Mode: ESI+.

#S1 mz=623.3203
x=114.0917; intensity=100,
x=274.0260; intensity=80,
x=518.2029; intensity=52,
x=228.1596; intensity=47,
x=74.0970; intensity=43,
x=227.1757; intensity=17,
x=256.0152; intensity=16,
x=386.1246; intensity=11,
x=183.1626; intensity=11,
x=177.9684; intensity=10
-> Small ions: 114.0917 C6H12NO+, 74.0970 C4H12N+. No confident formula. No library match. tR 5.6 min.

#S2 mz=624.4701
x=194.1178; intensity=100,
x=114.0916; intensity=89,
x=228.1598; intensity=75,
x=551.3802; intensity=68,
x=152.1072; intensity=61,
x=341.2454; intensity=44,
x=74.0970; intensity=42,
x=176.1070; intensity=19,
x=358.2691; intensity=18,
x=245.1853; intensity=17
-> Small ions: 152.1072 C9H14NO+, 114.0916 C6H12NO+, 74.0970 C4H12N+. No confident formula. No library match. tR 5.5 min.

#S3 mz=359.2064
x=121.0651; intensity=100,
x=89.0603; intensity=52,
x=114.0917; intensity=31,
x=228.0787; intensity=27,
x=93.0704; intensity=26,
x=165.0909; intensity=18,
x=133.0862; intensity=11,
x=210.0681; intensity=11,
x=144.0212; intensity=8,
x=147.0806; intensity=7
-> Tentatively OCCOCCOCCOCCOCCOCCOc1ccccc1 or a related isomer (C18H30O7, [M+H]+). tR 5.8 min.
Peak formulas, by exact mass: m/z 165.0909 C10H13O2+ | m/z 147.0806 C10H11O+ | m/z 133.0862 C6H13O3+ | m/z 121.0651 C8H9O+ | m/z 93.0704 C7H9+ | m/z 89.0603 C4H9O2+
Candidates for C18H30O7 [M+H]+, with the chance of each: OCCOCCOCCOCCOCCOCCOc1ccccc1: 32% | none of these: 68%

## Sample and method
Source given for the study: environmental samples
Acquired on: Q Exactive HF
Preparation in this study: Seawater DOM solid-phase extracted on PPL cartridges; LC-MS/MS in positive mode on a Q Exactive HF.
Material: seawater dissolved organic matter
Extract: PPL solid-phase extraction
Setting: incubation experiment E2
Method: LC-MS/MS positive mode, Q Exactive HF
Study: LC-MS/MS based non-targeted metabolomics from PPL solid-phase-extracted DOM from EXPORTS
Tags: DOM, LC-MS/MS
